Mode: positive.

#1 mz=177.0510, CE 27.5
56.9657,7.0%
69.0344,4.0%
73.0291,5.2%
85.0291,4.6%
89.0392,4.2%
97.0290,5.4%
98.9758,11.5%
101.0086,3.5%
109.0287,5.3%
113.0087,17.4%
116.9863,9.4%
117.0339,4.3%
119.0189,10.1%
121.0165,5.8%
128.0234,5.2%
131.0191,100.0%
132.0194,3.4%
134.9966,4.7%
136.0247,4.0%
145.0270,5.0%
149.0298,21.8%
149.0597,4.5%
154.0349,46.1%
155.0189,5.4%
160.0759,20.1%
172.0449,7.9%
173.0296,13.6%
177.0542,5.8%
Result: By mass alone: 109.0287 C6H5O2+, 97.0290 C5H5O2+. Formula: undetermined. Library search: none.

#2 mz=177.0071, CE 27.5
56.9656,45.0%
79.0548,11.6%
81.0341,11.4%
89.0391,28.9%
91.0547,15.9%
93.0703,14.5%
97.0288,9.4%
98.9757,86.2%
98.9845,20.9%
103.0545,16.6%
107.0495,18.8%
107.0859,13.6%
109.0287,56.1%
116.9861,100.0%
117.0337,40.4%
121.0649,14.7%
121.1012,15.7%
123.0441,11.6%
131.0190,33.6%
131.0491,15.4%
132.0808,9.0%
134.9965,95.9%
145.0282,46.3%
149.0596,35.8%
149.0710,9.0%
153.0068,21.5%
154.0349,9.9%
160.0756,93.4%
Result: Likely calcium adduct ion: CaC4H9O5+.

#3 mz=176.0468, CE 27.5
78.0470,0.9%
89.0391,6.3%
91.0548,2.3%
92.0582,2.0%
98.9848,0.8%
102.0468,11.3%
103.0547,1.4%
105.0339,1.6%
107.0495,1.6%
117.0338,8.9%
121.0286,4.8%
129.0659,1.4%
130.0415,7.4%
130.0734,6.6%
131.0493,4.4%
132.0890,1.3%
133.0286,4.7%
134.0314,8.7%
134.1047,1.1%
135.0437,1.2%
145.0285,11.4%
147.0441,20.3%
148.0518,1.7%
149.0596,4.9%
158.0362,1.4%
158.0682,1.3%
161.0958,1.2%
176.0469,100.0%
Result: Neutral losses: CH2O2 to 130.0415, C2H2O3 to 102.0468. Candidate ion formulas, none certain: C6H11NO3P+ (score 0.74, explains 71%). Top candidate: [M+H]+ of C6H10NO3P. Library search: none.

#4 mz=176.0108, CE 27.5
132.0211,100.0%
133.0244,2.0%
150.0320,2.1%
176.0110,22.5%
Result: Neutral losses: CO2 to 132.0211. Candidate ion formulas, none certain: C6H7ClNO3+ (score 0.37, explains 60%). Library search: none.

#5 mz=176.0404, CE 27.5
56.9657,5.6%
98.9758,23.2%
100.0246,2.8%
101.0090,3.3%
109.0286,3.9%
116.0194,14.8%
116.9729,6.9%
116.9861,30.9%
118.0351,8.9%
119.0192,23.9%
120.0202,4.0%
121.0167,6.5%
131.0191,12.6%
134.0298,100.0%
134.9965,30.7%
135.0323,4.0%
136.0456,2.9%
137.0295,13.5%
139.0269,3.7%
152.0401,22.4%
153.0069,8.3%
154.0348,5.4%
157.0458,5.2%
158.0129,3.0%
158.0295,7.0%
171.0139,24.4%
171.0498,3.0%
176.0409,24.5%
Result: Neutral losses: C2H2O to 134.0298, CH3NO to 131.0191, C2H4O2 to 116.0194. Formula: undetermined. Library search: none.

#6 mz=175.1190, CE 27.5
55.0188,2.8%
56.9656,3.9%
57.0344,5.3% "C3H5O+"
60.0565,34.6%
61.0293,2.9%
69.0343,4.5% "C4H5O+"
70.0659,100.0% "C4H8N+"
71.0499,4.0% "C4H7O+"
72.0816,4.6% "C4H10N+"
73.0292,4.3% "C3H5O2+"
85.0291,5.2% "C4H5O2+ loss of C2H10N4"
97.0289,7.0%
98.9847,9.3%
101.0088,5.5%
103.0246,4.8%
112.0873,3.7%
116.0709,26.2% "C5H10NO2+ from *CCCC(N)C(=O)O"
119.0192,20.2%
121.0167,2.8%
130.0976,12.1% "C5H12N3O+ loss of CH3NO"
131.0191,4.7%
133.0346,6.5%
137.0295,6.4%
145.0343,3.1%
158.0926,5.9% "C6H12N3O2+ loss of NH3"
161.0298,3.4%
171.0506,3.1%
175.1193,17.4% "precursor"
Result: Likely Arginine, NC(N)=NCCCC(N)C(=O)O (C6H14N4O2, [M+H]+). Class: Carboxylic acids and derivatives.
Chance of each structure for C6H14N4O2 [M+H]+: Arginine, NC(N)=NCCCC(N)C(=O)O, p=0.83; something else, p=0.17

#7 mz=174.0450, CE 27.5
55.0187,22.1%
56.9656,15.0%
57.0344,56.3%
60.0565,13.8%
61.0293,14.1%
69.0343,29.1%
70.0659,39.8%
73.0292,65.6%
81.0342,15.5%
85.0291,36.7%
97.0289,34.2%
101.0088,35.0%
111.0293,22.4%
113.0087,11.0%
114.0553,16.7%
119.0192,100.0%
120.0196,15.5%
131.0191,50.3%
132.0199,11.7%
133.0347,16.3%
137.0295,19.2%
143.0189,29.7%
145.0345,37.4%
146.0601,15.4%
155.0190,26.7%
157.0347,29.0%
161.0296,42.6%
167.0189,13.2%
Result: By mass alone: 114.0553 C5H8NO2+, 97.0289 C5H5O2+. Formula: undetermined. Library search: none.

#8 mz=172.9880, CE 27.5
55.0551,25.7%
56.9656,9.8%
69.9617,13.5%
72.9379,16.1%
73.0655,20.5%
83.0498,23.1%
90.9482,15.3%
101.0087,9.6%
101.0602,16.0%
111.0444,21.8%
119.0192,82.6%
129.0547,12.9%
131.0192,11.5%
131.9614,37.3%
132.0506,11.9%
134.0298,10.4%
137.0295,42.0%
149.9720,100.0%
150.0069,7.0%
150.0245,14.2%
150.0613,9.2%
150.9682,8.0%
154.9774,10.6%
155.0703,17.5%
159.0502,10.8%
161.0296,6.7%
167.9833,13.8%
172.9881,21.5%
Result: Likely iron adduct ion: FeC3H7N3O2+.

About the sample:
Study organism: Carya illinoinensis
MS platform: Q Exactive
Study: Reference metabolome of Carya illinoinensis, several tissues, redundant spectra removed
